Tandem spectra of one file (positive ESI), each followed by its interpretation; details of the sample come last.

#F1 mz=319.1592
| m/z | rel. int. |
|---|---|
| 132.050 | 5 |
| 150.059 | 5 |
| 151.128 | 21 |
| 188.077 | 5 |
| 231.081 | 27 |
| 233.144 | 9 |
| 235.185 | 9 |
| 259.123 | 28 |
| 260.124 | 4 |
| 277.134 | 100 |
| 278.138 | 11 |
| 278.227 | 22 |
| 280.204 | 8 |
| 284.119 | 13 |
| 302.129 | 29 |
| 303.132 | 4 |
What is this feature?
Likely metal adduct ion. tR 2.9 min.

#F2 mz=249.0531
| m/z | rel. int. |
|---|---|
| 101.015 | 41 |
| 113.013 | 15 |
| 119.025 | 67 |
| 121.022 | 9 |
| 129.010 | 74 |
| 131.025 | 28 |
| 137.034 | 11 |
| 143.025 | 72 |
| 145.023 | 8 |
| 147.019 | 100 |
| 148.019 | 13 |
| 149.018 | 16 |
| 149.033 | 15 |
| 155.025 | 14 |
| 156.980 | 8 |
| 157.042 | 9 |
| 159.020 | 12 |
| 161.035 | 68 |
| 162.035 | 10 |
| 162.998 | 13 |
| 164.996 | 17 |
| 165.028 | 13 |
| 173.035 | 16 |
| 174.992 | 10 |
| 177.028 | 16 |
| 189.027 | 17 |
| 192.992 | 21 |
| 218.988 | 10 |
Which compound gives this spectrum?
Likely calcium adduct ion: CaC11H14N2Cl+. tR 0.3 min.

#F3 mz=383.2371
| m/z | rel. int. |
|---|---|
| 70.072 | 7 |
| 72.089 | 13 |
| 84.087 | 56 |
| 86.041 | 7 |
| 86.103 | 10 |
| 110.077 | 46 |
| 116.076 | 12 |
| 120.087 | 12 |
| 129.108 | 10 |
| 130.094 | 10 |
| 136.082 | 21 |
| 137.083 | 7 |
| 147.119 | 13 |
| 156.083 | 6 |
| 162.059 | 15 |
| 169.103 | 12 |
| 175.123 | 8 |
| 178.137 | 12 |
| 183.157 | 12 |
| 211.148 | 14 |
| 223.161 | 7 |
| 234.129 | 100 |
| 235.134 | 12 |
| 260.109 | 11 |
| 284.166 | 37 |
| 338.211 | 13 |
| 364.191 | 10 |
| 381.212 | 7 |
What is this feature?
By mass alone: 169.103 C13H13+. tR 2.9 min.

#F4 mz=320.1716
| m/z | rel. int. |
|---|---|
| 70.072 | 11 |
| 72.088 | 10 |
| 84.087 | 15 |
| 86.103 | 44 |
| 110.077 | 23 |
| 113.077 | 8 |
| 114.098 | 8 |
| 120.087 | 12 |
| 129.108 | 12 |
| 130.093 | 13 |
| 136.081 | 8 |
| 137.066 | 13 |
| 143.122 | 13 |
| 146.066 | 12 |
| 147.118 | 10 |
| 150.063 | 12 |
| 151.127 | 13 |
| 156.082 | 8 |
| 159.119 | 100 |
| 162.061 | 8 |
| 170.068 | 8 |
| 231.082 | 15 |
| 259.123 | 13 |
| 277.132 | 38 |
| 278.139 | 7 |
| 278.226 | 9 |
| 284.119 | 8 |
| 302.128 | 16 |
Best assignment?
By mass alone: 159.119 C12H15+, 156.082 C11H10N+, 147.118 C11H15+. tR 3.0 min.

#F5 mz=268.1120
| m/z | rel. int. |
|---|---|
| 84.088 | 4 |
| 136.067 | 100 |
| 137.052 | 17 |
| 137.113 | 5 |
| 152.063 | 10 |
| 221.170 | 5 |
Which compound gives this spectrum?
Candidate ion formulas, none certain: C12H18N3O2S+ (59% of fragment height). tR 0.7 min.

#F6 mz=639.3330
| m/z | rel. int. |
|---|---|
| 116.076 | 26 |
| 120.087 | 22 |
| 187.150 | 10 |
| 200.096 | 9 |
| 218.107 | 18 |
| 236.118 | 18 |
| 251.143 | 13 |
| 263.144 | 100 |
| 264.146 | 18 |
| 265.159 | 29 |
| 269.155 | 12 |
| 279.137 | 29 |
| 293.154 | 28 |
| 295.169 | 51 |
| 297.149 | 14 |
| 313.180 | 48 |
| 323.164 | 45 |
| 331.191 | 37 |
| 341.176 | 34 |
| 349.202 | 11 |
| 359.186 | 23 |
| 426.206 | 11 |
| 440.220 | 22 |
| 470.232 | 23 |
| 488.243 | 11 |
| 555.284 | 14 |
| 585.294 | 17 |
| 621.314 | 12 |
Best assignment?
Best ion formula, uncertain: C30H47N4O11+. This scan alone may not settle the call. tR 3.6 min.
Peaks: m/z 621.314 C30H45N4O10+; m/z 585.294 C30H41N4O8+; m/z 488.243 C25H34N3O7+; m/z 297.149 C19H21O3+; m/z 269.155 C18H21O2+; m/z 263.144 C19H19O+; m/z 251.143 C18H19O+; m/z 236.118 C15H14N3+; m/z 187.150 C14H19+

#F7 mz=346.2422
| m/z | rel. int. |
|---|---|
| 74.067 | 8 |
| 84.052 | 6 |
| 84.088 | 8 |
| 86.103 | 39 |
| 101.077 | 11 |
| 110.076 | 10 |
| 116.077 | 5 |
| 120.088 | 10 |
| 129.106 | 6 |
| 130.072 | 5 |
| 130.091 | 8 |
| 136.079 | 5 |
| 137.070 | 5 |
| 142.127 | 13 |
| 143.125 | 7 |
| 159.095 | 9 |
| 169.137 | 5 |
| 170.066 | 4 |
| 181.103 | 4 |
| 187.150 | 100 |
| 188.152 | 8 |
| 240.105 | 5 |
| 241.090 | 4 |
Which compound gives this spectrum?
Best ion formula, uncertain: C21H32NO3+. This scan alone may not settle the call. tR 3.3 min.
Peaks: m/z 187.150 C14H19+; m/z 181.103 C14H13+

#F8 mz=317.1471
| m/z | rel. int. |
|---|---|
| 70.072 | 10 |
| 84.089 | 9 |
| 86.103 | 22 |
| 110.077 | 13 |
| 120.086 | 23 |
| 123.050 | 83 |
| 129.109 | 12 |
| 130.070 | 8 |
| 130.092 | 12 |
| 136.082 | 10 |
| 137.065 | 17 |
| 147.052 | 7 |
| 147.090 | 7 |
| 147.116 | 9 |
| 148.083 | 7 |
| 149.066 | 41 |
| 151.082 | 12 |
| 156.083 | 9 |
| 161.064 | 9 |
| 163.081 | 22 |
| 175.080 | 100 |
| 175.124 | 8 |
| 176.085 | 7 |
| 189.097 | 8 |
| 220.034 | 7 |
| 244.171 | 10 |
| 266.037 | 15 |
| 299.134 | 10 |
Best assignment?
Best ion formula, uncertain: C15H22N2NaO4+. This ion alone may not settle the call. tR 3.2 min.

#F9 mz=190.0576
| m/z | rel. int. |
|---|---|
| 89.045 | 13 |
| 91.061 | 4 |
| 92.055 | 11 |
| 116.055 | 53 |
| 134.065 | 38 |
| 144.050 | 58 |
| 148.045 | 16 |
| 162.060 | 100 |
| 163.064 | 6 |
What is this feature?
Likely aluminium adduct ion: AlC10H11O2+. tR 2.8 min.

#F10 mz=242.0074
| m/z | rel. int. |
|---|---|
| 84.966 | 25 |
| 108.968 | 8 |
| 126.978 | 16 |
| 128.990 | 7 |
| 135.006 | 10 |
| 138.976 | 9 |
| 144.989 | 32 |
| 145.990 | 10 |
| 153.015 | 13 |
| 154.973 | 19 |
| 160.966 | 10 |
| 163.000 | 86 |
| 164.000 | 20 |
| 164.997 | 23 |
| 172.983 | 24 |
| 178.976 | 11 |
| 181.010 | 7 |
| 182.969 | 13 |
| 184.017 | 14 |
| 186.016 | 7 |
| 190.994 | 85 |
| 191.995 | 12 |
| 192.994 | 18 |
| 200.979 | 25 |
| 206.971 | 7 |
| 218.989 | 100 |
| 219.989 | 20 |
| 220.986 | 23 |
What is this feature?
Likely inorganic or metal-containing ion. tR 0.3 min.

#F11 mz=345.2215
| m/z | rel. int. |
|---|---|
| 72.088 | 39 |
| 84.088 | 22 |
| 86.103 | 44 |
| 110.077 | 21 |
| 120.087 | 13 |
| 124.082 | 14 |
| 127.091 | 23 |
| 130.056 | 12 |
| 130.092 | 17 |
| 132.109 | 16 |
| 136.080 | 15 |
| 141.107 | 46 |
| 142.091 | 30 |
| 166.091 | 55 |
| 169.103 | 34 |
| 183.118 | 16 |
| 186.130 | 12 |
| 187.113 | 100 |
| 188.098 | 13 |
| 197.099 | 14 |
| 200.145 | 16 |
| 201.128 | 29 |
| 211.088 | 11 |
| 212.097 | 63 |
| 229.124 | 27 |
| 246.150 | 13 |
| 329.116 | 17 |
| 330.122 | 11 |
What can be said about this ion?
By mass alone: 169.103 C13H13+. tR 3.1 min.

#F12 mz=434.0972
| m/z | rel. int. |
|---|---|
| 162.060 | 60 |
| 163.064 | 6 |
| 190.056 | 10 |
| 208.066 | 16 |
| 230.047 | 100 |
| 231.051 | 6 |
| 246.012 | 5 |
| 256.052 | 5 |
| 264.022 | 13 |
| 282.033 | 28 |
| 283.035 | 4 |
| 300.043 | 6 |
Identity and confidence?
Candidate ion formulas, none certain: C15H21N3O10P+ (94% of fragment height). tR 2.9 min.

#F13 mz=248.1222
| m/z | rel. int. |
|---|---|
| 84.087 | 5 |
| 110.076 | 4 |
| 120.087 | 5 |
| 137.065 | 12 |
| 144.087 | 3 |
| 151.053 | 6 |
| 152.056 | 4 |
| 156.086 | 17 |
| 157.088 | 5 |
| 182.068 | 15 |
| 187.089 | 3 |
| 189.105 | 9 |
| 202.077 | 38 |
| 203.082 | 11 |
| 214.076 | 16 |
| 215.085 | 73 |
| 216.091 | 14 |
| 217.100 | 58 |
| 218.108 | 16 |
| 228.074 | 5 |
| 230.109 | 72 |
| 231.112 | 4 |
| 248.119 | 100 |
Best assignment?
Likely metal adduct ion. tR 2.7 min.

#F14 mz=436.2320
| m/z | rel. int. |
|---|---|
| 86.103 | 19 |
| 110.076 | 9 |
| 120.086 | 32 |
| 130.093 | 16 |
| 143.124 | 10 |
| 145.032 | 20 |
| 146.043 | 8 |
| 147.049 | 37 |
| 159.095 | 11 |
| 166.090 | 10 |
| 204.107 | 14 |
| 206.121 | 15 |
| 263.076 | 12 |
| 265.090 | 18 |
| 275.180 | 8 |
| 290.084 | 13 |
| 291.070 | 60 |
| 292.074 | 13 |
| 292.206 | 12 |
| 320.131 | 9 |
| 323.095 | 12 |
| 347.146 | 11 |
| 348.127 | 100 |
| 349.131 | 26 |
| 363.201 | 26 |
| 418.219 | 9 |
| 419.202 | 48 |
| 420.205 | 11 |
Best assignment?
Candidate ion formulas, none certain: C22H34N3O4S+ (79% of fragment height). tR 3.7 min.

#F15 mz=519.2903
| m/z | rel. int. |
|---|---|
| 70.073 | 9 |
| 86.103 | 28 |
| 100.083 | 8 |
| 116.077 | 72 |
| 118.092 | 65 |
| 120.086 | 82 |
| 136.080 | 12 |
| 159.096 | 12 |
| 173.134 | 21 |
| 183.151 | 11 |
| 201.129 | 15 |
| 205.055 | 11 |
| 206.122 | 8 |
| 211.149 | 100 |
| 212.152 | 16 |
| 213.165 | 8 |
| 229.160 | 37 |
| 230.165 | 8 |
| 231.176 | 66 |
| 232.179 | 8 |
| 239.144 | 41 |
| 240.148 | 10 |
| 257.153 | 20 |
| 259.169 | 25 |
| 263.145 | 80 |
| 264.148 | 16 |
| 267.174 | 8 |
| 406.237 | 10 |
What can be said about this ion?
By mass alone: 173.134 C13H17+. tR 3.7 min.

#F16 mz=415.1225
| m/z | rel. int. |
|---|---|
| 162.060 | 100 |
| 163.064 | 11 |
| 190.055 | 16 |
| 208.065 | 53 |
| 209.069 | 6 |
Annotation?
Possibly a dimer of the ion at 208.065. Candidate ion formulas, none certain: C14H27N2O8S2+ (100% of fragment height). tR 2.8 min.

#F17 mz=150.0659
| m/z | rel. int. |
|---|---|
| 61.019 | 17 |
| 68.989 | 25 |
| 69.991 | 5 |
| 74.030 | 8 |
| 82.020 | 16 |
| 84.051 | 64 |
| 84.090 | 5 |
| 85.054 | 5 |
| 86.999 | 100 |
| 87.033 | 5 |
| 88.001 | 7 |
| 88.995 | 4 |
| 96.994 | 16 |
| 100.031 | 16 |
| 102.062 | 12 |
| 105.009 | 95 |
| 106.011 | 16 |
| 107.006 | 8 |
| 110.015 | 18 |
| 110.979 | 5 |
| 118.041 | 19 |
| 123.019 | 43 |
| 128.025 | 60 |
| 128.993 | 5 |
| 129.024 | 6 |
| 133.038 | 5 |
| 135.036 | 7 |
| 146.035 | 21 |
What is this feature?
Precursor loses CH4O to 118.041, C2H7N to 105.009, CH4S to 102.062. tR 0.4 min.

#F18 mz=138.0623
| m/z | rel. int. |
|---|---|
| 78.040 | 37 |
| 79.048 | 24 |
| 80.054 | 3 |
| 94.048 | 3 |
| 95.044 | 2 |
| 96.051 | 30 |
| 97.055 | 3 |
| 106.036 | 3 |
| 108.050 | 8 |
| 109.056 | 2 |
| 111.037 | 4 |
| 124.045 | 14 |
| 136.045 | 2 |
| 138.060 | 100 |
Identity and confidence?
Precursor loses C2H2O to 96.051, C2H4O2 to 78.040. tR 2.5 min.

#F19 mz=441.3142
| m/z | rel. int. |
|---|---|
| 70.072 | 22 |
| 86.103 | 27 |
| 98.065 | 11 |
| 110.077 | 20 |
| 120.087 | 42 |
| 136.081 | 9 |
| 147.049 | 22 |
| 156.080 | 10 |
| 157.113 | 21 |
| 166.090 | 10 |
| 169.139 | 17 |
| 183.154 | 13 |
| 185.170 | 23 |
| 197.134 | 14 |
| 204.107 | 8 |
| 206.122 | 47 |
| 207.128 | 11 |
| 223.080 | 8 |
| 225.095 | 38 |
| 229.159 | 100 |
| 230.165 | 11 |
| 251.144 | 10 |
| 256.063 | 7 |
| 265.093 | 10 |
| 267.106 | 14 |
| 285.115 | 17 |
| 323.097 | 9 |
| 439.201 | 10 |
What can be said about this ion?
C22H41N4O5+; most likely C22H40N4O5 as [M+H]+. No structure assigned. Much of the strong signal is not assigned to this ion. tR 3.7 min.

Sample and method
Source: Mus musculus
Acquired on: impact
Run details: infection phase: post; treatment: Trypanosoma cruzi infection (CL+Luc); health: Chagas disease (infected); method: LC-MS C18 positive ESI, maXis Impact; material: feces; time: day 28 post-infection; latitude and longitude as deposited: 32.84 N, 117.26 W; extract: 50% methanol
Repository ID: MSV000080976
